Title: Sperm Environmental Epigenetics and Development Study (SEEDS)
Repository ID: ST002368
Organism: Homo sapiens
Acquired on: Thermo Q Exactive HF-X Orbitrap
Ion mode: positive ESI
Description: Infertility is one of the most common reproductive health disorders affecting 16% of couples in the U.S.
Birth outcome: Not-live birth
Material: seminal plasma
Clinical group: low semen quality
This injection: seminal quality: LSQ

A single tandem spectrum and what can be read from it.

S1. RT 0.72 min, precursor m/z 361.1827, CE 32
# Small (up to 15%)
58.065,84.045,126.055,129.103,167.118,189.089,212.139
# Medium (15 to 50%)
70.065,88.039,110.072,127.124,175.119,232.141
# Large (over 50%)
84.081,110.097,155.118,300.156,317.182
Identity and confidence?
Low-mass fragments fit 167.118 C9H15N2O+, 155.118 C8H15N2O+, 129.103 C6H13N2O+, 127.124 C7H15N2+, 126.055 C6H8NO2+, 110.097 C7H12N+, 88.039 C3H6NO2+, 84.081 C5H10N+, 84.045 C4H6NO+, 70.065 C4H8N+, 58.065 C3H8N+. Possible markers: 84.081 (lysine or pipecolate immonium), 70.065 (proline immonium). Formula candidates: C13H25N6O6+ 0.22. The spectrum may be mixed.
